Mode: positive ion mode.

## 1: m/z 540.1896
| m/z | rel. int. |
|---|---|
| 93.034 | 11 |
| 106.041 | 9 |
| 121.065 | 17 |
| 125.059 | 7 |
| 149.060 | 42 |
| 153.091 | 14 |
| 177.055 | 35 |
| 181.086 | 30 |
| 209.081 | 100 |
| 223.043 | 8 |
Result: Tentative formulas, best first: C21H34NO15+ (score 0.22, explains 97%). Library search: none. Observed at 142 s.

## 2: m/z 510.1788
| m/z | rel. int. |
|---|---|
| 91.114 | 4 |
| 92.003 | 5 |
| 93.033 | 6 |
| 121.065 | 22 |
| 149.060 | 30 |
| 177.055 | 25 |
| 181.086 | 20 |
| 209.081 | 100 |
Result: Tentative formulas, best first: C20H32NO14+ (score 0.17, explains 88%). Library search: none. Observed at 148 s.

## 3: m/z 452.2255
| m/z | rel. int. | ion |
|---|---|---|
| 84.081 | 47 | C5H10N+ |
| 93.945 | 5 |  |
| 123.117 | 19 | C9H15+ |
| 166.159 | 17 | C11H20N+ |
| 250.272 | 4 |  |
| 298.201 | 100 |  |
| 452.224 | 21 | C21H35NNaO8+ (precursor) |
Result: [M+Na]+ of C21H35NO8; best candidate, uncertain: COC(=O)CCC(=O)OCCN1C(C)(C)CC(OC(=O)CCC(=O)OC)CC1(C)C. (p = 0.52). Observed at 158 s.
Candidates for C21H35NO8 [M+Na]+, with the chance of each: COC(=O)CCC(=O)OCCN1C(C)(C)CC(OC(=O)CCC(=O)OC)CC1(C)C (0.52); not listed (0.48)

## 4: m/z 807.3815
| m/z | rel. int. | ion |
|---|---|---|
| 84.081 | 4 | C5H10N+ |
| 98.096 | 5 | C6H12N+ |
| 112.112 | 15 | C7H14N+ |
| 119.049 | 6 | C8H7O+ |
| 129.138 | 17 | C7H17N2+ |
| 147.044 | 100 | C9H7O2+ |
| 151.039 | 15 | C8H7O3+ |
| 155.118 | 6 | C8H15N2O+ |
| 203.118 | 10 | C12H15N2O+ |
| 204.102 | 28 | C12H14NO2+ |
| 275.175 | 14 | C16H23N2O2+ |
| 587.266 | 3 |  |
| 672.314 | 4 |  |
| 687.320 | 6 |  |
| 807.382 | 64 | C42H55N4O12+ (precursor) |
Result: Ion formula probably C42H55N4O12+. (p = 0.53). Observed at 143 s.

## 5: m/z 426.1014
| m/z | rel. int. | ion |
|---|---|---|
| 85.028 | 7 | C4H5O2+ |
| 176.032 | 100 | C7H7NNaO3+ |
| 182.935 | 6 |  |
| 185.043 | 34 | C6H10NaO5+ |
| 252.057 | 6 |  |
| 338.086 | 27 |  |
| 426.100 | 70 | C16H21NNaO11+ (precursor) |
Result: Likely formula C16H21NO11 ([M+Na]+, ion C16H21NNaO11+). (p = 0.81). Observed at 155 s.

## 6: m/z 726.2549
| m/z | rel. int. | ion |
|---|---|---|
| 76.022 | 16 | C2H6NS+ |
| 93.034 | 11 | C6H5O+ |
| 106.041 | 11 | C7H6O+• |
| 121.065 | 14 | C8H9O+ |
| 125.059 | 6 | C7H9O2+ |
| 130.050 | 3 |  |
| 149.060 | 39 | C9H9O2+ |
| 153.091 | 12 | C9H13O2+ |
| 162.022 | 22 | C5H8NO3S+ |
| 177.055 | 32 | C10H9O3+ |
| 179.048 | 38 |  |
| 181.086 | 22 | C10H13O3+ |
| 209.081 | 100 | C11H13O4+ |
| 223.043 | 16 | C11H11O3S+ |
| 233.060 | 9 |  |
| 308.090 | 43 |  |
Result: Ion formula probably C32H44N3O14S+. Class: Carboxylic acids and derivatives. (p = 0.84). Observed at 148 s.
Candidates for C32H43N3O14S [M+H]+, with the chance of each: COc1cc(C(SCC(NC(=O)CCC(N)C(=O)O)C(=O)NCC(=O)O)C(CO)Oc2c(OC)cc(C=CCO)cc2OC)cc(OC)c1O (in silico) (0.12); not listed (0.88)

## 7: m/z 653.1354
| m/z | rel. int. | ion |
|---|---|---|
| 97.028 | 5 | C5H5O2+ |
| 109.029 | 7 | C6H5O2+ |
| 116.874 | 5 |  |
| 127.039 | 19 | C6H7O3+ |
| 151.039 | 100 | C8H7O3+ |
| 172.028 | 4 |  |
| 189.923 | 4 |  |
| 193.049 | 7 | C10H9O4+ |
| 301.070 | 9 | C16H13O6+ |
| 319.080 | 27 | C16H15O7+ |
| 364.979 | 5 |  |
| 465.747 | 5 |  |
| 470.682 | 4 |  |
Result: Ion formula probably C28H29O18+. (p = 0.51). Observed at 157 s.

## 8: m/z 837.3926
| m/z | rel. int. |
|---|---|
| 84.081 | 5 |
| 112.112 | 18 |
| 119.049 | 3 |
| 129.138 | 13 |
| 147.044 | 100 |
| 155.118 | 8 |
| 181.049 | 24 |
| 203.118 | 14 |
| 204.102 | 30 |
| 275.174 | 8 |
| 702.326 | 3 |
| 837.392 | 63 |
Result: Small ions: 129.138 C7H17N2+, 112.112 C7H14N+. Formula: undetermined. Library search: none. Observed at 142 s.

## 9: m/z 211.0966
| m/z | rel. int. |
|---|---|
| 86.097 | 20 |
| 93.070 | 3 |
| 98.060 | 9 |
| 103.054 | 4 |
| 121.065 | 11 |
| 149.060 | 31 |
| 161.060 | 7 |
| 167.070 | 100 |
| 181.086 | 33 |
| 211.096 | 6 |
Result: Losses from the precursor: CH2O to 181.086. Formula: undetermined. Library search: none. Observed at 153 s.

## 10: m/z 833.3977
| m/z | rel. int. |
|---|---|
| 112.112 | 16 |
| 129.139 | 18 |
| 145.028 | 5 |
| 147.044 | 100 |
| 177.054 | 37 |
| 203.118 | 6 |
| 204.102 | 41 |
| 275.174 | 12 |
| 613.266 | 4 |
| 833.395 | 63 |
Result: Small ions: 129.139 C7H17N2+, 112.112 C7H14N+. Formula: undetermined. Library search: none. Observed at 152 s.

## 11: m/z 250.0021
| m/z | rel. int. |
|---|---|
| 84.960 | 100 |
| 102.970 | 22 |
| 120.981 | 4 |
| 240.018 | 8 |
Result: Reads as inorganic or metal-containing ion. (p = 0.80). Observed at 156 s.

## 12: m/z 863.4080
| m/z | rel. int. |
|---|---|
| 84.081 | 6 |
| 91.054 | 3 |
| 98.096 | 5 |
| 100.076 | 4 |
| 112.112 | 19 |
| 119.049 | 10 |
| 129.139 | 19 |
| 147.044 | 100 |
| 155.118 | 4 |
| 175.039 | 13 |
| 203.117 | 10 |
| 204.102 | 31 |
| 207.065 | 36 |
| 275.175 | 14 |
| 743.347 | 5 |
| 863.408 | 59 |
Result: Small ions: 129.139 C7H17N2+, 112.112 C7H14N+, 98.096 C6H12N+, 84.081 C5H10N+. Formula: undetermined. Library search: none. Observed at 151 s.

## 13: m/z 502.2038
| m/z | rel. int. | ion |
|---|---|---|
| 184.004 | 2 |  |
| 232.070 | 49 | C11H13NaO4+• |
| 233.078 | 9 | C11H14NaO4+ |
| 248.089 | 3 | C11H15NNaO4+ |
| 262.104 | 10 | C12H17NNaO4+ |
| 292.114 | 15 | C13H19NNaO5+ |
| 502.204 | 100 | C24H33NNaO9+ (precursor) |
Result: Likely formula C24H33NO9 ([M+Na]+, ion C24H33NNaO9+). (p = 0.78). Observed at 145 s.
Candidates for C24H33NO9 [M+Na]+, with the chance of each: COc1cc(C(NCCO)C(CO)Oc2c(OC)cc(C=CCO)cc2OC)cc(OC)c1O (in silico) (0.20); not listed (0.80)

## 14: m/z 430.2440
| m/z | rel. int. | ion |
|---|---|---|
| 81.070 | 7 | C6H9+ |
| 84.081 | 6 | C5H10N+ tetrahydropyridinium (piperidine type) |
| 99.044 | 6 | C5H7O2+ |
| 102.091 | 7 | C5H12NO+ |
| 115.039 | 9 | C5H7O3+ (*C(=O)CCC(=O)OC) |
| 123.117 | 20 | C9H15+ |
| 159.065 | 27 | C7H11O4+ (*CCOC(=O)CCC(=O)OC) |
| 176.092 | 4 | C7H14NO4+ |
| 216.123 | 100 | C10H18NO4+ |
| 242.139 | 5 | C12H20NO4+ |
| 430.244 | 36 | C21H36NO8+ (precursor) |
Result: Likely COC(=O)CCC(=O)OCCN1C(C)(C)CC(OC(=O)CCC(=O)OC)CC1(C)C (C21H35NO8, [M+H]+). Class: Carboxylic acids and derivatives. (p = 0.78). Observed at 158 s.
Candidates for C21H35NO8 [M+H]+, with the chance of each: COC(=O)CCC(=O)OCCN1C(C)(C)CC(OC(=O)CCC(=O)OC)CC1(C)C (0.78); not listed (0.22)

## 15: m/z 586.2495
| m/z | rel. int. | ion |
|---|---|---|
| 93.033 | 7 | C6H5O+ |
| 102.029 | 4 |  |
| 106.041 | 5 |  |
| 121.065 | 16 | C8H9O+ |
| 125.060 | 6 | C7H9O2+ |
| 137.060 | 9 | C8H9O2+ |
| 149.060 | 34 | C9H9O2+ |
| 153.091 | 7 | C9H13O2+ |
| 163.075 | 16 | C10H11O2+ |
| 174.041 | 4 |  |
| 177.054 | 40 | C10H9O3+ |
| 180.965 | 4 |  |
| 181.086 | 27 | C10H13O3+ |
| 209.081 | 100 | C11H13O4+ |
| 391.198 | 4 |  |
| 440.718 | 4 |  |
| 447.490 | 4 |  |
Result: [M+NH4]+ of C27H36O13; a weak lead is Citrusin B, COc1cc(C(O)C(CO)Oc2c(OC)cc(C=CCO)cc2OC)ccc1OC1OC(CO)C(O)C(O)C1O or something close to it. (p = 0.52). Observed at 149 s.
Candidates for C27H36O13 [M+NH4]+, with the chance of each: Citrusin B, COc1cc(C(O)C(CO)Oc2c(OC)cc(C=CCO)cc2OC)ccc1OC1OC(CO)C(O)C(O)C1O (0.30); Guaiacylglycerol beta-sinapyl ether 7-O-glucoside, COc1cc(C(OC2OC(CO)C(O)C(O)C2O)C(CO)Oc2c(OC)cc(C=CCO)cc2OC)ccc1O (0.11); COc1cc(C(O)C(CO)Oc2c(OC)cc(C=CCOC3OC(CO)C(O)C(O)C3O)cc2OC)ccc1O (0.03); not listed (0.56)

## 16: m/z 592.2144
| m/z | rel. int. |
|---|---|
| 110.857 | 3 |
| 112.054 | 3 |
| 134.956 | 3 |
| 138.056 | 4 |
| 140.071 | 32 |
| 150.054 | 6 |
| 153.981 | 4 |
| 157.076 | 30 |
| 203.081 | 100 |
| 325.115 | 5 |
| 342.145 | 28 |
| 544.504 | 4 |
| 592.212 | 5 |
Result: Tentative formulas, best first: C27H34N3O12+ (score 0.10, explains 78%). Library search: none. Observed at 141 s.

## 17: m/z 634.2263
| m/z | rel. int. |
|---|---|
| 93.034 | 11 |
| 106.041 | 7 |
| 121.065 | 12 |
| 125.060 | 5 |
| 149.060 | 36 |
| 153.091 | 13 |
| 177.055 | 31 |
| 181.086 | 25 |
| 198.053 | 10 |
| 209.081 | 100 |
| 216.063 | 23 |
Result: Tentative formulas, best first: C27H41NO14P+ (score 0.20, explains 100%). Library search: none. Observed at 141 s.

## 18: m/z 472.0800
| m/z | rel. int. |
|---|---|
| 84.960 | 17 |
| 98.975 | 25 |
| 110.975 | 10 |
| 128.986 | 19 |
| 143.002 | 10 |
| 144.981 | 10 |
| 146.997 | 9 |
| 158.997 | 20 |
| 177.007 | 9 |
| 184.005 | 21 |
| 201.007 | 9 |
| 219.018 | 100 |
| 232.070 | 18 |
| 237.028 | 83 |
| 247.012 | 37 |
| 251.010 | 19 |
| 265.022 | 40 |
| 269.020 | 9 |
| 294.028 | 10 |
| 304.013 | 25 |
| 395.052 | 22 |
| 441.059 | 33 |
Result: Reads as metal adduct ion. (p = 0.78). Observed at 146 s.

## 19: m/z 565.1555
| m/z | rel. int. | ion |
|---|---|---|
| 295.059 | 54 | C17H11O5+ |
| 307.060 | 37 | C18H11O5+ |
| 325.070 | 91 | C18H13O6+ |
| 337.070 | 55 | C19H13O6+ |
| 349.070 | 76 |  |
| 361.070 | 20 |  |
| 363.086 | 21 |  |
| 379.081 | 100 |  |
| 391.082 | 72 |  |
| 397.092 | 45 | C21H17O8+ |
| 409.091 | 93 |  |
| 427.102 | 82 | C22H19O9+ |
| 433.092 | 24 | C24H17O8+ |
| 445.099 | 21 | C18H21O13+ |
| 451.102 | 21 | C24H19O9+ |
| 457.110 | 30 | C23H21O10+ |
| 469.112 | 20 | C24H21O10+ |
| 481.113 | 40 | C25H21O10+ |
| 493.114 | 21 | C26H21O10+ |
| 499.124 | 27 | C25H23O11+ |
| 511.123 | 51 | C26H23O11+ |
| 529.133 | 40 | C26H25O12+ |
Result: Ion formula C26H29O14+; adduct and structure open. Class: Flavonoids. (p = 1.00). Observed at 139 s.

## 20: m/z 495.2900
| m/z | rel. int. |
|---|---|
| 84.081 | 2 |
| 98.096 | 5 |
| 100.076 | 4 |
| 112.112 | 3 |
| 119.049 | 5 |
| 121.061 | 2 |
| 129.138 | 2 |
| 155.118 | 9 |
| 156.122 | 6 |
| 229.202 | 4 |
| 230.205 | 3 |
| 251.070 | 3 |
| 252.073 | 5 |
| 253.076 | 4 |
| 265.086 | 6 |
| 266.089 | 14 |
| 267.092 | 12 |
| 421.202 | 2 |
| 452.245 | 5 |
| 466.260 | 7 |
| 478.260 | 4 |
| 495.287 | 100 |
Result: Small ions: 129.138 C7H17N2+, 112.112 C7H14N+, 98.096 C6H12N+, 84.081 C5H10N+. Tentative formulas, best first: C26H43N2O5S+ (score 0.27, explains 94%). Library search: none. Observed at 135 s.

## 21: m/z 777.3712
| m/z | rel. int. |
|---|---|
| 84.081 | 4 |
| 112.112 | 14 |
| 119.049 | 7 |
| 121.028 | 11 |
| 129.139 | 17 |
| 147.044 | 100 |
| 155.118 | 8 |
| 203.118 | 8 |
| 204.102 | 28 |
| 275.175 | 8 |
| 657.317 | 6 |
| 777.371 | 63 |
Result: Small ions: 155.118 C8H15N2O+, 129.139 C7H17N2+, 112.112 C7H14N+. Formula: undetermined. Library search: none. Observed at 144 s.

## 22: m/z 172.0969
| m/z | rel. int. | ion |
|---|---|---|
| 87.044 | 100 | C4H7O2+ |
| 128.951 | 15 |  |
| 130.967 | 9 |  |
| 148.977 | 14 |  |
| 150.018 | 4 |  |
| 165.042 | 39 |  |
| 172.097 | 26 | C8H14NO3+ (precursor) |
Result: Ion formula probably C8H14NO3+. May be an in-source fragment. (p = 0.81). Observed at 156 s.

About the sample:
Organism or sample type: Zea mays, Bacillus subtilis
Acquired on: Q-Exactive
Preparation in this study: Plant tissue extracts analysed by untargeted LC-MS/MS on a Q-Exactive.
Material: root
Time: time point T2
Project: Corn Time Laps II
